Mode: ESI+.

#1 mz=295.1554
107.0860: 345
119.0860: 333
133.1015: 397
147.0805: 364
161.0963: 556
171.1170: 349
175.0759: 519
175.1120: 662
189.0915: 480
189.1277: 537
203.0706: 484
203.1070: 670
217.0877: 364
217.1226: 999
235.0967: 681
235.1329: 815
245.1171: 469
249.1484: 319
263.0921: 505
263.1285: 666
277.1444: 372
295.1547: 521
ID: Likely formula C16H22O5 ([M+H]+, ion C16H23O5+). Elutes at 4.4 min.
Fragment ions: 107.0860 C8H11+; 119.0860 C9H11+; 133.1015 C10H13+; 147.0805 C10H11O+; 161.0963 C11H13O+; 171.1170 C13H15+; 175.0759 C11H11O2+; 175.1120 C12H15O+; 189.0915 C12H13O2+; 189.1277 C13H17O+; 203.1070 C13H15O2+ (C3H8O3 lost); 217.0877 C13H13O3+ (C3H10O2 lost); 217.1226 C14H17O2+ (C2H6O3 lost); 235.0967 C13H15O4+ (C3H8O lost); 235.1329 C14H19O3+ (C2H4O2 lost); 245.1171 C15H17O3+ (CH6O2 lost); 249.1484 C15H21O3+ (CH2O2 lost); 263.1285 C15H19O4+ (CH4O lost); 277.1444 C16H21O4+ (H2O lost); 295.1547 precursor

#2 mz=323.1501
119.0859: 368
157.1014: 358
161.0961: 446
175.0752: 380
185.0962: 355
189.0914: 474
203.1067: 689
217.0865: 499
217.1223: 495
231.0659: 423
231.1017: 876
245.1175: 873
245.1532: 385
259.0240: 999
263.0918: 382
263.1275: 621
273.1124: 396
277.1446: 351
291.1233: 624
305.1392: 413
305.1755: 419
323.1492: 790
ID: Likely formula C17H22O6 ([M+H]+, ion C17H23O6+). Elutes at 4.4 min.
Fragment ions: 119.0859 C9H11+; 157.1014 C12H13+; 161.0961 C11H13O+; 175.0752 C11H11O2+; 185.0962 C13H13O+; 189.0914 C12H13O2+; 203.1067 C13H15O2+; 217.0865 C13H13O3+; 217.1223 C14H17O2+; 231.1017 C14H15O3+ (C3H8O3 lost); 245.1175 C15H17O3+ (C2H6O3 lost); 245.1532 C16H21O2+ (CH2O4 lost); 263.0918 C14H15O5+ (C3H8O lost); 263.1275 C15H19O4+ (C2H4O2 lost); 273.1124 C16H17O4+ (CH6O2 lost); 277.1446 C16H21O4+ (CH2O2 lost); 291.1233 C16H19O5+ (CH4O lost); 305.1392 C17H21O5+ (H2O lost); 323.1492 precursor

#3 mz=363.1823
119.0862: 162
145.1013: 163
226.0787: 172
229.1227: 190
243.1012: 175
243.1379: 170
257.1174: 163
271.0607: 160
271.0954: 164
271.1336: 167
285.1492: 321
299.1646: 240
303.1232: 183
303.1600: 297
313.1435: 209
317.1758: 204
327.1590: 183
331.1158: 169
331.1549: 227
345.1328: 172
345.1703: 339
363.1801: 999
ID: Likely formula C20H26O6 ([M+H]+, ion C20H27O6+). Elutes at 4.4 min.
Fragment ions: 119.0862 C9H11+; 145.1013 C11H13+; 229.1227 C15H17O2+; 243.1012 C15H15O3+; 243.1379 C16H19O2+; 257.1174 C16H17O3+; 271.1336 C17H19O3+ (C3H8O3 lost); 285.1492 C18H21O3+ (C2H6O3 lost); 299.1646 C19H23O3+ (CH2O2 + H2O lost); 303.1232 C17H19O5+ (C3H8O lost); 303.1600 C18H23O4+ (C2H4O2 lost); 313.1435 C19H21O4+ (CH6O2 lost); 317.1758 C19H25O4+ (CH2O2 lost); 327.1590 C20H23O4+ (2 H2O lost); 331.1549 C19H23O5+ (CH4O lost); 345.1703 C20H25O5+ (H2O lost); 363.1801 precursor

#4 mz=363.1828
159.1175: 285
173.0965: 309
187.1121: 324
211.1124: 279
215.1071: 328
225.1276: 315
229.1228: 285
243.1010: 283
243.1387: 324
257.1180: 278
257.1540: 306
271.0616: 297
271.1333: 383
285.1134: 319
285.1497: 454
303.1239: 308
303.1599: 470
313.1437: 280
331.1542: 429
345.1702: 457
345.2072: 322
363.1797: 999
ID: Likely formula C20H26O6 ([M+H]+, ion C20H27O6+). Elutes at 4.6 min.
Fragment ions: 159.1175 C12H15+; 173.0965 C12H13O+; 187.1121 C13H15O+; 211.1124 C15H15O+; 215.1071 C14H15O2+; 225.1276 C16H17O+; 229.1228 C15H17O2+; 243.1010 C15H15O3+; 243.1387 C16H19O2+; 257.1180 C16H17O3+; 257.1540 C17H21O2+; 271.1333 C17H19O3+ (C3H8O3 lost); 285.1134 C17H17O4+ (C3H10O2 lost); 285.1497 C18H21O3+ (C2H6O3 lost); 303.1239 C17H19O5+ (C3H8O lost); 303.1599 C18H23O4+ (C2H4O2 lost); 313.1437 C19H21O4+ (CH6O2 lost); 331.1542 C19H23O5+ (CH4O lost); 345.1702 C20H25O5+ (H2O lost); 363.1797 precursor

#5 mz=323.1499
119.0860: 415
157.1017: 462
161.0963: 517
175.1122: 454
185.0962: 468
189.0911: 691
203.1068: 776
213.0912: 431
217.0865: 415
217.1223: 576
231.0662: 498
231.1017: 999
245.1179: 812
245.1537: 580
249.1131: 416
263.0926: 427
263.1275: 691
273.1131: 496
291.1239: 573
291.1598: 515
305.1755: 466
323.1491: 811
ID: Likely formula C17H22O6 ([M+H]+, ion C17H23O6+). Elutes at 4.5 min.
Fragment ions: 119.0860 C9H11+; 157.1017 C12H13+; 161.0963 C11H13O+; 175.1122 C12H15O+; 185.0962 C13H13O+; 189.0911 C12H13O2+; 203.1068 C13H15O2+; 213.0912 C14H13O2+; 217.0865 C13H13O3+; 217.1223 C14H17O2+; 231.1017 C14H15O3+ (C3H8O3 lost); 245.1179 C15H17O3+ (C2H6O3 lost); 245.1537 C16H21O2+ (CH2O4 lost); 249.1131 C14H17O4+ (C3H6O2 lost); 263.0926 C14H15O5+ (C3H8O lost); 263.1275 C15H19O4+ (C2H4O2 lost); 273.1131 C16H17O4+ (CH6O2 lost); 291.1239 C16H19O5+ (CH4O lost); 323.1491 precursor

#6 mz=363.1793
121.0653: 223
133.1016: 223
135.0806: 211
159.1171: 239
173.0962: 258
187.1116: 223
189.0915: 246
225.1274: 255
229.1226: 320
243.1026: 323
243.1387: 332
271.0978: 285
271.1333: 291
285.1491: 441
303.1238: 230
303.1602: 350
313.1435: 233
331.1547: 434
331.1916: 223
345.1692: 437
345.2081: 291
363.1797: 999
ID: Likely formula C20H26O6 ([M+H]+, ion C20H27O6+). Elutes at 4.8 min.
Fragment ions: 121.0653 C8H9O+; 133.1016 C10H13+; 135.0806 C9H11O+; 159.1171 C12H15+; 173.0962 C12H13O+; 187.1116 C13H15O+; 189.0915 C12H13O2+; 225.1274 C16H17O+; 229.1226 C15H17O2+; 243.1026 C15H15O3+; 243.1387 C16H19O2+; 271.1333 C17H19O3+ (C3H8O3 lost); 285.1491 C18H21O3+ (C2H6O3 lost); 303.1238 C17H19O5+ (C3H8O lost); 303.1602 C18H23O4+ (C2H4O2 lost); 313.1435 C19H21O4+ (CH6O2 lost); 331.1547 C19H23O5+ (CH4O lost); 345.1692 C20H25O5+ (H2O lost); 363.1797 precursor

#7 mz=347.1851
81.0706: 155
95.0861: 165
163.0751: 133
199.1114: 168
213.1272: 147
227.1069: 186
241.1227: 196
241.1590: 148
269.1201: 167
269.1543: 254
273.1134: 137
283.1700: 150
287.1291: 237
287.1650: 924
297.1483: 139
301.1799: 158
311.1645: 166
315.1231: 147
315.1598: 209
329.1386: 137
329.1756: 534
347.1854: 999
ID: Ion formula C20H27O5+; adduct and structure open. This scan alone may not settle the call. Elutes at 4.7 min.
Fragment ions: 81.0706 C6H9+; 95.0861 C7H11+; 163.0751 C10H11O2+; 199.1114 C14H15O+; 213.1272 C15H17O+; 227.1069 C15H15O2+; 241.1227 C16H17O2+; 241.1590 C17H21O+; 269.1201 C17H17O3+ (C3H10O2 lost); 269.1543 C18H21O2+ (C2H6O3 lost); 273.1134 C16H17O4+ (C4H10O lost); 283.1700 C19H23O2+ (CH2O2 + H2O lost); 287.1291 C17H19O4+ (C3H8O lost); 287.1650 C18H23O3+ (C2H4O2 lost); 297.1483 C19H21O3+ (CH6O2 lost); 301.1799 C19H25O3+ (CH2O2 lost); 311.1645 C20H23O3+ (2 H2O lost); 315.1598 C19H23O4+ (CH4O lost); 329.1756 C20H25O4+ (H2O lost); 347.1854 precursor

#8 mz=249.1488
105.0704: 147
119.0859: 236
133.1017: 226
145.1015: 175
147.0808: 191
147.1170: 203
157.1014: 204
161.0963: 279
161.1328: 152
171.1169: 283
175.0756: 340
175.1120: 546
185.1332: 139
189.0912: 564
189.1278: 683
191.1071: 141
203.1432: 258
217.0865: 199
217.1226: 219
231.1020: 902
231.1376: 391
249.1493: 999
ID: Likely formula C15H20O3 ([M+H]+, ion C15H21O3+). Elutes at 4.8 min.
Fragment ions: 105.0704 C8H9+; 119.0859 C9H11+; 133.1017 C10H13+; 145.1015 C11H13+; 147.0808 C10H11O+; 147.1170 C11H15+; 157.1014 C12H13+ (C3H8O3 lost); 161.0963 C11H13O+ (C4H8O2 lost); 161.1328 C12H17+ (C3H4O3 lost); 171.1169 C13H15+ (C2H6O3 lost); 175.0756 C11H11O2+ (C4H10O lost); 175.1120 C12H15O+ (C3H6O2 lost); 185.1332 C14H17+ (CH2O2 + H2O lost); 189.0912 C12H13O2+ (C3H8O lost); 189.1278 C13H17O+ (C2H4O2 lost); 191.1071 C12H15O2+ (C3H6O lost); 203.1432 C14H19O+ (CH2O2 lost); 217.1226 C14H17O2+ (CH4O lost); 231.1376 C15H19O2+ (H2O lost); 249.1493 precursor

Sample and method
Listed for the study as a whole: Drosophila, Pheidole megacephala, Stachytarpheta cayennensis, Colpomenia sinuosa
Acquired on: Q Exactive
Method: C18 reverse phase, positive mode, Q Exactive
Latitude and longitude as deposited: 21.62 N, 158.01 W
Material: seawater dissolved organic matter
Extract: methanol (100%)
Title: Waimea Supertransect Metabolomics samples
